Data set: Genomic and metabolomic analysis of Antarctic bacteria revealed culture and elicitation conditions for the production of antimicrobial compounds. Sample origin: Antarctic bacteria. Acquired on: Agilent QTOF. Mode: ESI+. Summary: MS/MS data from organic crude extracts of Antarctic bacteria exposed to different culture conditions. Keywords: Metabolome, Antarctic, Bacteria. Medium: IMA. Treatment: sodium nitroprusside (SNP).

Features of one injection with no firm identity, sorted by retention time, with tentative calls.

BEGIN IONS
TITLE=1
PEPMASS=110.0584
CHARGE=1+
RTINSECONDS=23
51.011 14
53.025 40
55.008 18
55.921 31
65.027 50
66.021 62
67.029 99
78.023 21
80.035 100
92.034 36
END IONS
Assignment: Ion formula C6H8NO+; adduct and structure open. A better scan would help confirm this. Much of the strong signal is not assigned to this ion.

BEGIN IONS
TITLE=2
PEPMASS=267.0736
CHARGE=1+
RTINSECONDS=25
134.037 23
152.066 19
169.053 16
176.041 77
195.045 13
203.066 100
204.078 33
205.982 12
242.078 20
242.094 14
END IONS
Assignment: Best ion formula, uncertain: C10H16N2NaO3S+. A better scan would help confirm this. Confidence 0.63.
Peak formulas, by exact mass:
195.045 C8H12NaO2S+ (loss of C2H4N2O)
203.066 C10H12NaO3+ (loss of H4N2S)
Candidates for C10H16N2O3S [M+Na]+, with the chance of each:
Cyclo(L-Pro-OMet), C[S+]([O-])CCC1NC(=O)C2CCCN2C1=O: 22%
other: 78%

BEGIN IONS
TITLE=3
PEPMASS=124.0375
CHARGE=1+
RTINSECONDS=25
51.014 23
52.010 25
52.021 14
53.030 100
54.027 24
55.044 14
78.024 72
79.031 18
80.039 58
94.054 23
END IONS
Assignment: Best ion formula, uncertain: C6H6NO2+. A better scan would help confirm this. Much of the strong signal is not assigned to this ion.

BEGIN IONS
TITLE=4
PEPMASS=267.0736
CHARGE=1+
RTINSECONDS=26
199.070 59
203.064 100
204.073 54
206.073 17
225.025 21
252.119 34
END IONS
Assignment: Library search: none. Formula candidates: C8H16N2O6P+ (score 0.10, explains 75%).

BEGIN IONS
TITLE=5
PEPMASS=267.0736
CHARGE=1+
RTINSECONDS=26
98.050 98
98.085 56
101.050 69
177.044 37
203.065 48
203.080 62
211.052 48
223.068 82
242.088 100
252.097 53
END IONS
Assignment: Best ion formula, uncertain: C10H16N2NaO3S+. A better scan would help confirm this.

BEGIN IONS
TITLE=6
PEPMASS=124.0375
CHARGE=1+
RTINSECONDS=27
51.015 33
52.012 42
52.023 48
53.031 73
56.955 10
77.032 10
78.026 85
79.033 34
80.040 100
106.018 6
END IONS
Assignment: Best ion formula, uncertain: C6H6NO2+. A better scan would help confirm this. Much of the strong signal is not assigned to this ion.

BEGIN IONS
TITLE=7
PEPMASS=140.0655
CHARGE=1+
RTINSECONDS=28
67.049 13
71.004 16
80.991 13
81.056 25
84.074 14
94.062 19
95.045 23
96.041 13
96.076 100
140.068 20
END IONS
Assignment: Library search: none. No confident formula. Mass differences fit CO2 to 96.076, CH3NO to 95.045, C3H9N to 80.991.

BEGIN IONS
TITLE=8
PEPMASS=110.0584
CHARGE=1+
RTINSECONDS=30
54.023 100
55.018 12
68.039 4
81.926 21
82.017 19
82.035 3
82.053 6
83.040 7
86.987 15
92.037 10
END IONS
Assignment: Ion formula C6H8NO+; adduct and structure open. A better scan would help confirm this.
